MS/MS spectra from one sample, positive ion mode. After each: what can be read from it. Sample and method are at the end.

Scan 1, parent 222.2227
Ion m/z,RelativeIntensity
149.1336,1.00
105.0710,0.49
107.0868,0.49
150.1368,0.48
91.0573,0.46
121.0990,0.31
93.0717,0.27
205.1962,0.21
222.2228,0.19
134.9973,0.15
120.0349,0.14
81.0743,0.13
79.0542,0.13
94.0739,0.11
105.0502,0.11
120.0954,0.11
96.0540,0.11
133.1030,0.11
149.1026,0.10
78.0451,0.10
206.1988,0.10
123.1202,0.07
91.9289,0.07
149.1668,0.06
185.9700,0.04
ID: Ion formula C15H28N+; adduct and structure open. A better scan would help confirm this. (p = 0.97). Retention time: 2.7 min.
Peak formulas, by exact mass: 79.0542 = C6H7+ (loss of C9H21N) | 93.0717 = C7H9+ (loss of C8H19N) | 105.0710 = C8H9+ (loss of C7H19N) | 107.0868 = C8H11+ (loss of C7H17N) | 149.1336 = C11H17+ (loss of C4H11N) | 205.1962 = C15H25+ (loss of NH3) | 222.2228 = C15H28N+ (precursor)

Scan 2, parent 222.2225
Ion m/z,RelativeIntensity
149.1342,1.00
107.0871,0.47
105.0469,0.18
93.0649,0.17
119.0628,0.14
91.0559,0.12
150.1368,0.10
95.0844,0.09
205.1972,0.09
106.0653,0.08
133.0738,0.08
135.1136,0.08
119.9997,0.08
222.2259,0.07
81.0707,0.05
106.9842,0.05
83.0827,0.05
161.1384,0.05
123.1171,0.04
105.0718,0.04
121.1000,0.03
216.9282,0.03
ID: Ion formula C15H28N+; adduct and structure open. A better scan would help confirm this. (p = 0.97). Retention time: 2.8 min.
Peak formulas, by exact mass: 81.0707 = C6H9+ (loss of C9H19N) | 91.0559 = C7H7+ (loss of C8H21N) | 105.0718 = C8H9+ (loss of C7H19N) | 107.0871 = C8H11+ (loss of C7H17N) | 123.1171 = C9H15+ (loss of C6H13N) | 149.1342 = C11H17+ (loss of C4H11N) | 205.1972 = C15H25+ (loss of NH3)

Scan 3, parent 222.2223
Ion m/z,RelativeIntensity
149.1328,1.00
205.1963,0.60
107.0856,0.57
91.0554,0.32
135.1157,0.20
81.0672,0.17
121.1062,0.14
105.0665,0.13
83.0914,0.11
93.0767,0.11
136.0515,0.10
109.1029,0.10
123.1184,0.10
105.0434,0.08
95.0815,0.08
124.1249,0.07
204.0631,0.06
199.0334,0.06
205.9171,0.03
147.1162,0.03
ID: Ion formula C15H28N+; adduct and structure open. A better scan would help confirm this. (p = 0.97). Retention time: 2.8 min.
Peak formulas, by exact mass: 91.0554 = C7H7+ (loss of C8H21N) | 107.0856 = C8H11+ (loss of C7H17N) | 109.1029 = C8H13+ (loss of C7H15N) | 123.1184 = C9H15+ (loss of C6H13N) | 149.1328 = C11H17+ (loss of C4H11N) | 205.1963 = C15H25+ (loss of NH3)

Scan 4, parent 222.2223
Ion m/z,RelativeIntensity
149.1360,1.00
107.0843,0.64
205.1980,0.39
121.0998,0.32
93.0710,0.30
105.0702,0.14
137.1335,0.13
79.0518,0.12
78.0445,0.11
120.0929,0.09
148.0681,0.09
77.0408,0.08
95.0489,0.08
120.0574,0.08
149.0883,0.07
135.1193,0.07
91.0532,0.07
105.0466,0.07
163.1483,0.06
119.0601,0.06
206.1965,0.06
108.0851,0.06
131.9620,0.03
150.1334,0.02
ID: Ion formula C15H28N+; adduct and structure open. A better scan would help confirm this. Retention time: 2.8 min.

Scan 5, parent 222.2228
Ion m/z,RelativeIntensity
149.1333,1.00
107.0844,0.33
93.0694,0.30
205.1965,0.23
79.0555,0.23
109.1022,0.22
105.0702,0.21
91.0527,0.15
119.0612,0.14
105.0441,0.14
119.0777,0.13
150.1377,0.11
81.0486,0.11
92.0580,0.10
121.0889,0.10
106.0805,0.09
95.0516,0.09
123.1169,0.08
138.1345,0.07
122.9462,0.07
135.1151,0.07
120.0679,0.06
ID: Ion formula C15H28N+; adduct and structure open. A better scan would help confirm this. (p = 0.97). Retention time: 2.8 min.
Peak formulas, by exact mass: 79.0555 = C6H7+ (loss of C9H21N) | 93.0694 = C7H9+ (loss of C8H19N) | 105.0702 = C8H9+ (loss of C7H19N) | 109.1022 = C8H13+ (loss of C7H15N) | 123.1169 = C9H15+ (loss of C6H13N) | 149.1333 = C11H17+ (loss of C4H11N) | 205.1965 = C15H25+ (loss of NH3)

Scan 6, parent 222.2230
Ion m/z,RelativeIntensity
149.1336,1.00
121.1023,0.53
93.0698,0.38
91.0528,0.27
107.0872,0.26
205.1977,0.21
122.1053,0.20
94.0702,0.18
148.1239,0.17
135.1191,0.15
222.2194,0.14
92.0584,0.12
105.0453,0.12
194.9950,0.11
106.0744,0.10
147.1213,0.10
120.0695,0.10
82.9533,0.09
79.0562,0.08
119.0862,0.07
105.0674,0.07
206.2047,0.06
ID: Ion formula C15H28N+; adduct and structure open. A better scan would help confirm this. (p = 0.97). Retention time: 2.9 min.
Peak formulas, by exact mass: 79.0562 = C6H7+ (loss of C9H21N) | 93.0698 = C7H9+ (loss of C8H19N) | 107.0872 = C8H11+ (loss of C7H17N) | 119.0862 = C9H11+ (loss of C6H17N) | 121.1023 = C9H13+ (loss of C6H15N) | 135.1191 = C10H15+ (loss of C5H13N) | 149.1336 = C11H17+ (loss of C4H11N) | 205.1977 = C15H25+ (loss of NH3)

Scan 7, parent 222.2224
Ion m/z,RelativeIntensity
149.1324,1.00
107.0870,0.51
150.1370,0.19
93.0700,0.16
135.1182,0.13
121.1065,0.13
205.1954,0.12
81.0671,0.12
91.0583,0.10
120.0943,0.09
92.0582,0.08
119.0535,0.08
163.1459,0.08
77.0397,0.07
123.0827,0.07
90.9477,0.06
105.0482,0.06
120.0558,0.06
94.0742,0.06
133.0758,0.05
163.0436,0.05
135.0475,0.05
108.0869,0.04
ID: Ion formula C15H28N+; adduct and structure open. A better scan would help confirm this. (p = 0.97). Retention time: 2.9 min.
Peak formulas, by exact mass: 77.0397 = C6H5+ (loss of C9H23N) | 93.0700 = C7H9+ (loss of C8H19N) | 107.0870 = C8H11+ (loss of C7H17N) | 135.1182 = C10H15+ (loss of C5H13N) | 149.1324 = C11H17+ (loss of C4H11N) | 205.1954 = C15H25+ (loss of NH3)

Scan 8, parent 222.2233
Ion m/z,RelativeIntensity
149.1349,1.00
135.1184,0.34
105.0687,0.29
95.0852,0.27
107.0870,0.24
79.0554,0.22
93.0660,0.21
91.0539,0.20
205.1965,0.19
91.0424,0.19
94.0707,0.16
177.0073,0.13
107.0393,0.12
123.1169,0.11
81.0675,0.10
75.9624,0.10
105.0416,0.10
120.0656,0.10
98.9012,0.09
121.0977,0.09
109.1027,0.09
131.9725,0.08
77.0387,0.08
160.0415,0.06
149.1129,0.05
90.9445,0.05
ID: Ion formula C15H28N+; adduct and structure open. A better scan would help confirm this. (p = 0.97). Retention time: 2.9 min.
Peak formulas, by exact mass: 77.0387 = C6H5+ (loss of C9H23N) | 79.0554 = C6H7+ (loss of C9H21N) | 91.0539 = C7H7+ (loss of C8H21N) | 95.0852 = C7H11+ (loss of C8H17N) | 107.0870 = C8H11+ (loss of C7H17N) | 109.1027 = C8H13+ (loss of C7H15N) | 123.1169 = C9H15+ (loss of C6H13N) | 135.1184 = C10H15+ (loss of C5H13N) | 149.1349 = C11H17+ (loss of C4H11N) | 205.1965 = C15H25+ (loss of NH3)

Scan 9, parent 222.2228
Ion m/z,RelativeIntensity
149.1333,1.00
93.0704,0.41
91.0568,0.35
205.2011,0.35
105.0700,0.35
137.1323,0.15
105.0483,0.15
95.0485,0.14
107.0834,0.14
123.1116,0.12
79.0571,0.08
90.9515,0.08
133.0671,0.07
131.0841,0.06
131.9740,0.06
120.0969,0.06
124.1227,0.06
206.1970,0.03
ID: Ion formula C15H28N+; adduct and structure open. A better scan would help confirm this. (p = 0.98). Retention time: 2.9 min.
Peak formulas, by exact mass: 93.0704 = C7H9+ (loss of C8H19N) | 105.0700 = C8H9+ (loss of C7H19N) | 137.1323 = C10H17+ (loss of C5H11N) | 149.1333 = C11H17+ (loss of C4H11N)

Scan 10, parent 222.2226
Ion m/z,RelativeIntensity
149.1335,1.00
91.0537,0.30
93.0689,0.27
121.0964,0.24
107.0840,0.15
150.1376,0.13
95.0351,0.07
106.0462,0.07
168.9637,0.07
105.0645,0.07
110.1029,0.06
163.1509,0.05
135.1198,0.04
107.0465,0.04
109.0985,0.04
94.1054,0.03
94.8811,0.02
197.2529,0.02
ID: Ion formula C15H28N+; adduct and structure open. A better scan would help confirm this. (p = 0.98). Retention time: 2.9 min.
Peak formulas, by exact mass: 91.0537 = C7H7+ (loss of C8H21N) | 93.0689 = C7H9+ (loss of C8H19N) | 149.1335 = C11H17+ (loss of C4H11N) | 163.1509 = C12H19+ (loss of C3H9N)

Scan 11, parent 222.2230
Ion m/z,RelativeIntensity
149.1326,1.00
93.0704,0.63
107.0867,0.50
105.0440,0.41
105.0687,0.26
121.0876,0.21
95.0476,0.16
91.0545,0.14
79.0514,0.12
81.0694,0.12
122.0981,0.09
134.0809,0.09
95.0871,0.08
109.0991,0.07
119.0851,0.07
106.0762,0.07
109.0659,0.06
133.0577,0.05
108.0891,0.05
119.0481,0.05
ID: Ion formula C15H28N+; adduct and structure open. A better scan would help confirm this. (p = 0.98). Retention time: 2.9 min.
Peak formulas, by exact mass: 81.0694 = C6H9+ (loss of C9H19N) | 91.0545 = C7H7+ (loss of C8H21N) | 93.0704 = C7H9+ (loss of C8H19N) | 95.0871 = C7H11+ (loss of C8H17N) | 107.0867 = C8H11+ (loss of C7H17N) | 119.0851 = C9H11+ (loss of C6H17N) | 122.0981 = C8H12N+ (loss of C7H16) | 149.1326 = C11H17+ (loss of C4H11N)

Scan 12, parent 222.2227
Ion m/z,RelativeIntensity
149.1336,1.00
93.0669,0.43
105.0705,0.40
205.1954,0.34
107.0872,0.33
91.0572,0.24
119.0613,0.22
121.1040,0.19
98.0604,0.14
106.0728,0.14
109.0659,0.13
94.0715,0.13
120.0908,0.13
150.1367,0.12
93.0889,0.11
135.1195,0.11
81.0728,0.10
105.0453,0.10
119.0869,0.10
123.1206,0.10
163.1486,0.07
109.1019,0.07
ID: Ion formula C15H28N+; adduct and structure open. A better scan would help confirm this. Much of the strong signal is not assigned to this ion. Retention time: 3.0 min.

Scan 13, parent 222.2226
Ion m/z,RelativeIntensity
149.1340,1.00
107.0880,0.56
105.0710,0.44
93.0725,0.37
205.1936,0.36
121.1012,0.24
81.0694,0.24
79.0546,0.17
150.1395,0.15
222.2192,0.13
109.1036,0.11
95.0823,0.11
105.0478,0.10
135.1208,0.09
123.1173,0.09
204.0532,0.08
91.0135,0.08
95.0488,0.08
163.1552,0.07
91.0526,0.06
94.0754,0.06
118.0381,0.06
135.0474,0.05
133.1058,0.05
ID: Ion formula C15H28N+; adduct and structure open. A better scan would help confirm this. (p = 0.97). Retention time: 3.0 min.
Peak formulas, by exact mass: 79.0546 = C6H7+ (loss of C9H21N) | 81.0694 = C6H9+ (loss of C9H19N) | 105.0710 = C8H9+ (loss of C7H19N) | 121.1012 = C9H13+ (loss of C6H15N) | 123.1173 = C9H15+ (loss of C6H13N) | 149.1340 = C11H17+ (loss of C4H11N)

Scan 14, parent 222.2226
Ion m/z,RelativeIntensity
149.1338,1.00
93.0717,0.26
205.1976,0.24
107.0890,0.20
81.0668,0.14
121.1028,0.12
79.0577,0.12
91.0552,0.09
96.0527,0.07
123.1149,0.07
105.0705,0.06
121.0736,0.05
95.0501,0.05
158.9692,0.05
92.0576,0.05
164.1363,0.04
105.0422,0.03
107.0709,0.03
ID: Ion formula C15H28N+; adduct and structure open. A better scan would help confirm this. (p = 0.97). Retention time: 3.0 min.
Peak formulas, by exact mass: 91.0552 = C7H7+ (loss of C8H21N) | 93.0717 = C7H9+ (loss of C8H19N) | 105.0705 = C8H9+ (loss of C7H19N) | 121.1028 = C9H13+ (loss of C6H15N) | 149.1338 = C11H17+ (loss of C4H11N) | 205.1976 = C15H25+ (loss of NH3)

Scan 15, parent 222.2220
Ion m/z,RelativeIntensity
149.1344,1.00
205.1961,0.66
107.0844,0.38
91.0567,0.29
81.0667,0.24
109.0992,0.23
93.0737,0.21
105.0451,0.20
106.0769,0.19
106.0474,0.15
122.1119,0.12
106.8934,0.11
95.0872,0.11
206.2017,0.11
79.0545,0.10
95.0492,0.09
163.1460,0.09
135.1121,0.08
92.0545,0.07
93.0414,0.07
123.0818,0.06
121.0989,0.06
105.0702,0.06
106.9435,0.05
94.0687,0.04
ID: Ion formula C15H28N+; adduct and structure open. A better scan would help confirm this. Retention time: 3.1 min.

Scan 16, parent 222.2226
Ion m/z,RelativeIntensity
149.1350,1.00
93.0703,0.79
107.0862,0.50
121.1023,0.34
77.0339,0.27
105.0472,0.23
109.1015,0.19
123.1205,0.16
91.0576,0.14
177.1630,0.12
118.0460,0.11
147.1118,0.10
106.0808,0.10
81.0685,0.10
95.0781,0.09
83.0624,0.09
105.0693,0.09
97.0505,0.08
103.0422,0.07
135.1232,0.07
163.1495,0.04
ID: Ion formula C15H28N+; adduct and structure open. A better scan would help confirm this. (p = 0.97). Retention time: 3.1 min.
Peak formulas, by exact mass: 93.0703 = C7H9+ (loss of C8H19N) | 105.0693 = C8H9+ (loss of C7H19N) | 107.0862 = C8H11+ (loss of C7H17N) | 109.1015 = C8H13+ (loss of C7H15N) | 121.1023 = C9H13+ (loss of C6H15N) | 149.1350 = C11H17+ (loss of C4H11N)

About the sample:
Mass spectrometer: Maxis II HD
Material: eicosanoid lipid standards
Run type: standard
Study: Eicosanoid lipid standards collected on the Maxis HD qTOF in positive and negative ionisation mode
